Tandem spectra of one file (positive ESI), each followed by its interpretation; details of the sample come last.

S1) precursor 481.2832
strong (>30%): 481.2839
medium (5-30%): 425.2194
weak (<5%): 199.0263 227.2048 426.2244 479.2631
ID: Best ion formula, uncertain: C32H37N2O2+. This scan alone may not settle the call. RT 8.3 min.

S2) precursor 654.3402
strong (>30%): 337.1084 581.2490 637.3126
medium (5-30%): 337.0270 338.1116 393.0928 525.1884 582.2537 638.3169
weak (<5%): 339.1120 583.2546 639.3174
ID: Mass differences fit NH3 to 637.3126. Tentative formulas, best first: C35H48N3O9+ (score 0.38, explains 85%). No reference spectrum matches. RT 8.3 min.

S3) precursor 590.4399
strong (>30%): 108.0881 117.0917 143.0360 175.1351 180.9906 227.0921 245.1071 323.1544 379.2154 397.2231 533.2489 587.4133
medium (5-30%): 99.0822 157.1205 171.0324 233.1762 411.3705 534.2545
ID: No formula scored well. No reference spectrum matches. RT 8.4 min.

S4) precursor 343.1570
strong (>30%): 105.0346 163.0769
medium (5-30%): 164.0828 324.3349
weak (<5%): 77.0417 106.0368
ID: [M+H]+ of C20H22O5; best candidate, uncertain: Di(propylene glycol) dibenzoate, CC(COCC(C)OC(=O)c1ccccc1)OC(=O)c1ccccc1. Likely class: Benzene and substituted derivatives. (p = 0.61). RT 8.6 min.
Ranked candidates for C20H22O5 [M+H]+: 61% Di(propylene glycol) dibenzoate, CC(COCC(C)OC(=O)c1ccccc1)OC(=O)c1ccccc1; 11% 2-(2-benzoyloxypropoxy)propyl benzoate, CC(COC(=O)c1ccccc1)OCC(C)OC(=O)c1ccccc1; 10% 3-(3-benzoyloxypropoxy)propyl benzoate, O=C(OCCCOCCCOC(=O)c1ccccc1)c1ccccc1; 9% 2-(1-benzoyloxypropan-2-yloxy)propyl benzoate, CC(COC(=O)c1ccccc1)OC(C)COC(=O)c1ccccc1; 9% none of these
Peaks: 163.0769: C10H11O2+; 105.0346: C7H5O+

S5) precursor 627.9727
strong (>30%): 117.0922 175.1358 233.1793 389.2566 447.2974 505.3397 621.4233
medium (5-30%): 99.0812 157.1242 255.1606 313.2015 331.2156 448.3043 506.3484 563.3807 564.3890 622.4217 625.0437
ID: Small ions: 117.0922 C6H13O2+. No formula scored well. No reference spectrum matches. RT 8.6 min.

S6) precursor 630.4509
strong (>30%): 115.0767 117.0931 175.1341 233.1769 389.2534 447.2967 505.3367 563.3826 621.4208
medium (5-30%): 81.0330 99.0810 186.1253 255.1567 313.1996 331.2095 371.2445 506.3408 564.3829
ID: Small ions: 115.0767 C6H11O2+. No formula scored well. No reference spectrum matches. RT 8.7 min.

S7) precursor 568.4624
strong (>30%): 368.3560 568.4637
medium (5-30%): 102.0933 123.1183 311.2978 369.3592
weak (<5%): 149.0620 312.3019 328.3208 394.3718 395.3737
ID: C33H62NO6+; most likely C33H61NO6 as [M+H]+. No structure assigned. (p = 0.88). RT 8.7 min.
Ranked candidates for C33H61NO6 [M+H]+: 22% CCCCCCCCCCCCCCCCCC(=O)OCCN1C(C)(C)CC(OC(=O)CCC(=O)O)CC1(C)C (in silico); 78% none of these
Peaks: 568.4637: precursor; 394.3718: C25H48NO2+; 368.3560: C23H46NO2+; 328.3208: C20H42NO2+; 311.2978: C20H39O2+; 123.1183: C9H15+

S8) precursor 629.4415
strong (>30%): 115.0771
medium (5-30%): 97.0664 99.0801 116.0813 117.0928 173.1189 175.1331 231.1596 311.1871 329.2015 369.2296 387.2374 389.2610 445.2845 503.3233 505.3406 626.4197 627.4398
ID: Best ion formula, uncertain: C36H62NaO7+. This scan alone may not settle the call. Some main peaks are unassigned, so the spectrum may be mixed. RT 8.7 min.

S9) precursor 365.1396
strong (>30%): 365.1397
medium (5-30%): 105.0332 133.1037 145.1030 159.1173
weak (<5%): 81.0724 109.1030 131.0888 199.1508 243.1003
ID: Best ion formula, uncertain: C20H22NaO5+. This scan alone may not settle the call. RT 8.7 min.

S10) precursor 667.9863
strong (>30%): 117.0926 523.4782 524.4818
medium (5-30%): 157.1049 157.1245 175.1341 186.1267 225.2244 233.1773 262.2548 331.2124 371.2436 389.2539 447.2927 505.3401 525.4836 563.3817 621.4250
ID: Small ions: 117.0926 C6H13O2+. No formula scored well. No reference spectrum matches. RT 8.8 min.

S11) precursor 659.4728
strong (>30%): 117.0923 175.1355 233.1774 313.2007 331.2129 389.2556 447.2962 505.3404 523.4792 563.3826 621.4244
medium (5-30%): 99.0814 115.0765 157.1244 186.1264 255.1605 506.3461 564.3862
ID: Small ions: 117.0923 C6H13O2+, 115.0765 C6H11O2+, 99.0814 C6H11O+. No formula scored well. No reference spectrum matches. RT 8.8 min.

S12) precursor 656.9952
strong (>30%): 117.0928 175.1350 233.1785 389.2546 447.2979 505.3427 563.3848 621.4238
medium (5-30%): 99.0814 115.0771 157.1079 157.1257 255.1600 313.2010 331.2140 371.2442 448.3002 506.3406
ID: Small ions: 99.0814 C6H11O+. No formula scored well. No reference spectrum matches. RT 8.8 min.

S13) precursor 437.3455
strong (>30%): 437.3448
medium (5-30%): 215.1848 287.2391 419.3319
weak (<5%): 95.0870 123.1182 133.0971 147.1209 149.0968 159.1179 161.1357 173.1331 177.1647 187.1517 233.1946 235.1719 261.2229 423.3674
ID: The ion is C30H45O2+. This scan alone may not settle the call. RT 8.9 min.

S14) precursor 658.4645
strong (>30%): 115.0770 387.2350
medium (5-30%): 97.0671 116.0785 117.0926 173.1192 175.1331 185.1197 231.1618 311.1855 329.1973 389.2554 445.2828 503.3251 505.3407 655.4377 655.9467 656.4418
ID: Small ions: 117.0926 C6H13O2+, 115.0770 C6H11O2+. No formula scored well. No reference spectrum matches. RT 8.9 min.

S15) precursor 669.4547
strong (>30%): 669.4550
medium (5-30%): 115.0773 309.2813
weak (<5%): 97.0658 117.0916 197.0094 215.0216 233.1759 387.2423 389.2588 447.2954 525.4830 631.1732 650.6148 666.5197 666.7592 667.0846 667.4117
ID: Small ions: 97.0658 C6H9O+. No formula scored well. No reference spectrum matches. RT 8.9 min.

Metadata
Source: Homo sapiens
MS platform: maXis
Study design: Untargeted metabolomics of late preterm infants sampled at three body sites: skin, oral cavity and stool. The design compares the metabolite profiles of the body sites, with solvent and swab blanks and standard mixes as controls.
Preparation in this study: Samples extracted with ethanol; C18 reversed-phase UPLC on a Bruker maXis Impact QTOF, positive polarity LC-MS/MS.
Clinical group: healthy late preterm infant
Material: feces
Method: C18 RP-UPLC maXis Impact positive mode
